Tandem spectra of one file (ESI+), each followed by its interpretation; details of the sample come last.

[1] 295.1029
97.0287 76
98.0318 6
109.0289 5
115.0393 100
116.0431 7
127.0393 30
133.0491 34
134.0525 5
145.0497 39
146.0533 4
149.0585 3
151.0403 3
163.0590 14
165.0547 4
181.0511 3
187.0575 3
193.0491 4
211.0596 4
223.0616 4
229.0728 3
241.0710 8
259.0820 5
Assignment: C11H19O9+; most likely C11H18O9 as [M+H]+. No structure assigned. RT = 3.5 min.
Ranked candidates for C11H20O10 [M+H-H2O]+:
  Vicianose, OC1COC(OCC2OC(O)C(O)C(O)C2O)C(O)C1O, p=12%
  none of these, p=88%

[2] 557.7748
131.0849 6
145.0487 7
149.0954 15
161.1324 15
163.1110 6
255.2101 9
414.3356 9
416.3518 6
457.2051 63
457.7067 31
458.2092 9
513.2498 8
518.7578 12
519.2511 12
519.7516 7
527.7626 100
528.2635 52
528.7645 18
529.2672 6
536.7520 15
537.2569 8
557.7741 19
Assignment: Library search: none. No formula scored well. Precursor loses CH2O to 527.7626. Fragments with one fitting formula: 161.1324 C12H17+. RT = 3.5 min

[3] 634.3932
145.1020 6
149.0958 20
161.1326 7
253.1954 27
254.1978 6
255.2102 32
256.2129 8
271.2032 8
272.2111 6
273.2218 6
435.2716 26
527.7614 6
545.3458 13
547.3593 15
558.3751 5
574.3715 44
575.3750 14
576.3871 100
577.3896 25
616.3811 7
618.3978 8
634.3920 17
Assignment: C35H56NO9+; most likely C35H55NO9 as [M+H]+. No structure assigned. RT = 3.4 min.
Ranked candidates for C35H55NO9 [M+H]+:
  CC(=O)OC1CC(C)CNC12OC1CC3C4CC=C5CC(OC6OC(CO)C(O)C(O)C6O)CCC5(C)C4CCC3(C)C1C2C (in silico), p=15%
  none of these, p=85%

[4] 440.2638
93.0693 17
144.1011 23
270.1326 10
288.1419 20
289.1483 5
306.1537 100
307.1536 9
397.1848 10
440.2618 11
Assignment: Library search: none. Ranked ion formulas (unconfirmed): C23H38NO7+ (84% of fragment height). RT = 3.3 min

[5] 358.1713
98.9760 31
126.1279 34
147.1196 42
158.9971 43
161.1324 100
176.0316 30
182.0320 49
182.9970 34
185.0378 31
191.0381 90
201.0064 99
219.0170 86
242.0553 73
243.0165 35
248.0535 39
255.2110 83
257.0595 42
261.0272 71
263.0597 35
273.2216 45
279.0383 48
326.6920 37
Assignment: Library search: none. No formula scored well. Fragments with one fitting formula: 161.1324 C12H17+, 126.1279 C8H16N+. RT = 3.5 min

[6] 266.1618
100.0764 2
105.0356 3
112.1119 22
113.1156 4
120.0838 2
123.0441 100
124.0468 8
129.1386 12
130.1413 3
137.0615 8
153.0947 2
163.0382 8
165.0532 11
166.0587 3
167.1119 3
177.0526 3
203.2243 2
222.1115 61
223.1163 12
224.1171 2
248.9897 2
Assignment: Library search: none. No formula scored well. Fragments with one fitting formula: 129.1386 C7H17N2+, 112.1119 C7H14N+. RT = 1.9 min

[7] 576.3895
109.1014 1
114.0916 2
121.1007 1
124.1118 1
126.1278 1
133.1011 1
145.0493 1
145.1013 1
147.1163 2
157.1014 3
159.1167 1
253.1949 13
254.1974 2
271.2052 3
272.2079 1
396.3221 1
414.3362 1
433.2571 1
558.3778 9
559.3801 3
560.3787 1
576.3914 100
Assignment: Fragments: 558.3778 C33H52NO6+, 271.2052 C19H27O+, 253.1949 C19H25+, 157.1014 C12H13+. Tentatively 3beta-{O-glucopyranosyloxy}-22alphaN-spirosol-5-ene, CC1CCC2(NC1)OC1CC3C4CC=C5CC(OC6OC(CO)C(O)C(O)C6O)CCC5(C)C4CCC3(C)C1C2C or a related isomer (C33H53NO7, [M+H]+). Likely class: Steroids and steroid derivatives. RT = 3.4 min.
Ranked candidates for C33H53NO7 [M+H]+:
  3beta-{O-glucopyranosyloxy}-22alphaN-spirosol-5-ene, CC1CCC2(NC1)OC1CC3C4CC=C5CC(OC6OC(CO)C(O)C(O)C6O)CCC5(C)C4CCC3(C)C1C2C, p=57%
  none of these, p=43%

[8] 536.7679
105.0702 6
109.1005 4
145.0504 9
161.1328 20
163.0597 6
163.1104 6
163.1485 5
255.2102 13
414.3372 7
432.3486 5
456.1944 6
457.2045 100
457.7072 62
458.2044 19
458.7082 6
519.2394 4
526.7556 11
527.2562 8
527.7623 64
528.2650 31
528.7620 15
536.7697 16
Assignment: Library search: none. No formula scored well. Fragments with one fitting formula: 163.1485 C12H19+, 161.1328 C12H17+, 105.0702 C8H9+. RT = 2.9 min

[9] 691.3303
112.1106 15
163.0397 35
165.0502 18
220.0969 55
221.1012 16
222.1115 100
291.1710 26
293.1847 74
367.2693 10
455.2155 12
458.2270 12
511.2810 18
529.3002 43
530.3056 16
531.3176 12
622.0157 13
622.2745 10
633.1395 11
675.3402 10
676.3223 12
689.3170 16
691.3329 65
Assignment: Fragments: 293.1847 C16H25N2O3+, 291.1710 C16H23N2O3+, 222.1115 C12H16NO3+, 220.0969 C12H14NO3+, 165.0502 C4H9N2O5+, 163.0397 C9H7O3+. C37H47N4O9+; most likely C37H46N4O9 as [M+H]+. No structure assigned. RT = 2.9 min.
Ranked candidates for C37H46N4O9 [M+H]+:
  O=C(C=Cc1ccc(O)c(O)c1)NCCCN(CCCCNCCCNC(=O)CCc1ccc(O)c(O)c1)C(=O)C=Cc1ccc(O)c(O)c1 (in silico), p=18%
  none of these, p=82%

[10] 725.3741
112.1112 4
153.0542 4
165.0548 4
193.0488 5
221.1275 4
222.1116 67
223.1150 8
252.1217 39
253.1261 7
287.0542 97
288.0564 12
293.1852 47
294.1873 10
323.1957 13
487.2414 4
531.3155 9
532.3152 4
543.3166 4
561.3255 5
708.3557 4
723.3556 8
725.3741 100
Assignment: Tentative composition C38H53N4O10+. RT = 2.8 min

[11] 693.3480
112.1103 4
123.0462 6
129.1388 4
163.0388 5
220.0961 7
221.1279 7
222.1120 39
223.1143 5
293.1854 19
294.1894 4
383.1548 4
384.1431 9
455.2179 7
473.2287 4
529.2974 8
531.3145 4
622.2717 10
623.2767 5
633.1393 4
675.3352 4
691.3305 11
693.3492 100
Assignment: Likely O=C(C=Cc1ccc(O)c(O)c1)NCCCN(CCCCNCCCNC(=O)CCc1ccc(O)c(O)c1)C(=O)CCc1ccc(O)c(O)c1 (C37H48N4O9, [M+H]+). Likely class: Phenols. RT = 2.9 min.
Ranked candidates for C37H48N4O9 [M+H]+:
  O=C(C=Cc1ccc(O)c(O)c1)NCCCN(CCCCNCCCNC(=O)CCc1ccc(O)c(O)c1)C(=O)CCc1ccc(O)c(O)c1, p=71%
  none of these, p=29%

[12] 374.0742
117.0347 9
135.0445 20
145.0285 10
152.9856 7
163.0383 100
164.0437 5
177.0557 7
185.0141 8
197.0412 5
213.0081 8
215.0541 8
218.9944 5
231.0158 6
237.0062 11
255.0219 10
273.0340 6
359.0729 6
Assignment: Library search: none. Ranked ion formulas (unconfirmed): C13H17N3O8P+ (90% of fragment height). RT = 2.0 min

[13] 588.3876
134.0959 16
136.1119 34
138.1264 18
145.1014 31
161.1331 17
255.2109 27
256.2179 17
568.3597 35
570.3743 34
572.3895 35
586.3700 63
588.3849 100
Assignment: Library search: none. Ranked ion formulas (unconfirmed): C27H59NO10P+ (100% of fragment height); C34H54NO7+ (100% of fragment height). The first would be C27H58NO10P as [M+H]+. Under C27H59NO10P+: fragments: 570.3743 C27H57NO9P+, 136.1119 C9H14N+. Precursor loses H2O to 570.3743. RT = 3.3 min

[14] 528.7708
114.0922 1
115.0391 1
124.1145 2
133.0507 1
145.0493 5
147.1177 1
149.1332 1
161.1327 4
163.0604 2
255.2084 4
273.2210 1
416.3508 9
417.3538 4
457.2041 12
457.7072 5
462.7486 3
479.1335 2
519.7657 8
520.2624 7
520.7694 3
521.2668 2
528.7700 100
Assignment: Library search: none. No formula scored well. Fragments with one fitting formula: 161.1327 C12H17+, 149.1332 C11H17+, 147.1177 C11H15+, 115.0391 C5H7O3+, 114.0922 C6H12NO+. RT = 3.2 min

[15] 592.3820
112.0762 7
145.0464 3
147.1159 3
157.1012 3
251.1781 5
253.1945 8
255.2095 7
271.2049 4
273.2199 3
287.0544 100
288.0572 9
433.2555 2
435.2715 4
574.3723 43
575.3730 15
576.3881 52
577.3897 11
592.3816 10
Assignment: Main product ions: 574.3723 C33H52NO7+, 287.0544 C15H11O6+, 255.2095 C19H27+, 253.1945 C19H25+, 251.1781 C19H23+, 112.0762 C6H10NO+. C33H54NO8+; most likely C33H53NO8 as [M+H]+. No structure assigned. Likely class: Steroids and steroid derivatives. RT = 3.0 min.
Ranked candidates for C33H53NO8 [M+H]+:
  CC1CNC2(OC3CC4C5CC=C6CC(OC7OC(CO)C(O)C(O)C7O)CCC6(C)C5CCC4(C)C3C2C)C(O)C1 (in silico), p=11%
  none of these, p=89%

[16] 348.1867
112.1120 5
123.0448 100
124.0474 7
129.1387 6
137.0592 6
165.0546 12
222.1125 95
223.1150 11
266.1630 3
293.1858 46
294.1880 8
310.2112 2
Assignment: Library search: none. No formula scored well. Fragments with one fitting formula: 129.1387 C7H17N2+, 123.0448 C7H7O2+. RT = 2.7 min

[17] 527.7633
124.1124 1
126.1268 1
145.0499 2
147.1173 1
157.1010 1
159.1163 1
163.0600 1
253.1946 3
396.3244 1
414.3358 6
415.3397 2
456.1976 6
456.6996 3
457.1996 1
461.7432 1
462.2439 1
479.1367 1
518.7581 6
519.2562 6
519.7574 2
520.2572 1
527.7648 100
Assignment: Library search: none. No formula scored well. Fragments with one fitting formula: 157.1010 C12H13+, 147.1173 C11H15+, 126.1268 C8H16N+, 124.1124 C8H14N+. RT = 3.4 min

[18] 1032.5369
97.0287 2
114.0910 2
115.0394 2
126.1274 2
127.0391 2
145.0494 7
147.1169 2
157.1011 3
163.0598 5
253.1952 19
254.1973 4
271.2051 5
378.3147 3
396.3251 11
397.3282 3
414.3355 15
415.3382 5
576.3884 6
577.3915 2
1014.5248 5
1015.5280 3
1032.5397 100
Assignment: Fragments: 414.3355 C27H44NO2+, 396.3251 C27H42NO+, 253.1952 C19H25+. Likely Dehydrotomatine, CC1CCC2(NC1)OC1CC3C4CC=C5CC(OC6OC(CO)C(OC7OC(CO)C(O)C(OC8OCC(O)C(O)C8O)C7OC7OC(CO)C(O)C(O)C7O)C(O)C6O)CCC5(C)C4CCC3(C)C1C2C or a close isomer (C50H81NO21, [M+H]+). Likely class: Steroids and steroid derivatives. RT = 3.4 min.
Ranked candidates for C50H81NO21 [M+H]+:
  Dehydrotomatine, CC1CCC2(NC1)OC1CC3C4CC=C5CC(OC6OC(CO)C(OC7OC(CO)C(O)C(OC8OCC(O)C(O)C8O)C7OC7OC(CO)C(O)C(O)C7O)C(O)C6O)CCC5(C)C4CCC3(C)C1C2C, p=44%
  none of these, p=56%

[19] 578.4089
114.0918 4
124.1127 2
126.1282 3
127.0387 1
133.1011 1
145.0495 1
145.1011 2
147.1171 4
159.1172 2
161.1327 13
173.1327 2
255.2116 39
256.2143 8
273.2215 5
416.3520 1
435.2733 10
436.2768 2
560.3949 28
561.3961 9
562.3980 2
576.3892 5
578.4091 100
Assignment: Tentative composition C33H56NO7+. This scan alone may not settle the call. RT = 3.5 min.
Ranked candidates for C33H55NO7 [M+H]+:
  CC1CCC2(NC1)OC1CC3C4CCC5CC(OC6OC(CO)C(O)C(O)C6O)CCC5(C)C4CCC3(C)C1C2C, p=29%
  Capsicastrine, CC1CCC(C(C)C2C(O)CC3C4CC=C5CC(OC6OC(CO)C(O)C(O)C6O)CCC5(C)C4CCC32C)NC1, p=12%
  none of these, p=59%

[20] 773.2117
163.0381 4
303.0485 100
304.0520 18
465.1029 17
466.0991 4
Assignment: Tentatively CC1OC(OCC2OC(Oc3cc(O)c4c(=O)c(OC5OC(CO)C(O)C(O)C5O)c(-c5ccc(O)c(O)c5)oc4c3)C(O)C(O)C2O)C(O)C(O)C1O or a related isomer (C33H40O21, [M+H]+). Likely class: Flavonoids. RT = 2.2 min

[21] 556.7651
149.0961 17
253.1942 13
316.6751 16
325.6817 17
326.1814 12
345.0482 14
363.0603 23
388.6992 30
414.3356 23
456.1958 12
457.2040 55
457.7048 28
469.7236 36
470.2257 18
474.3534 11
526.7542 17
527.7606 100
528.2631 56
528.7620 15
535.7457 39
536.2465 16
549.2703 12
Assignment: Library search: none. No formula scored well. Precursor loses CH2O to 526.7542. RT = 3.4 min

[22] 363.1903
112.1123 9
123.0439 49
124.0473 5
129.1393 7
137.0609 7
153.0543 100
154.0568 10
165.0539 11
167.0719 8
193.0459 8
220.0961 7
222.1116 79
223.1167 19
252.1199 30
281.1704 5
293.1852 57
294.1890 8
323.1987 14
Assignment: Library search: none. No formula scored well. Fragments with one fitting formula: 137.0609 C8H9O2+, 129.1393 C7H17N2+, 112.1123 C7H14N+. RT = 2.9 min

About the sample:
Organism or sample type: Solanum lycopersicum
Instrument: maXis
Sample: material: petiole; method: maXis QTOF, C18, positive mode
Project: 3D Nightshade MaXis
Tags: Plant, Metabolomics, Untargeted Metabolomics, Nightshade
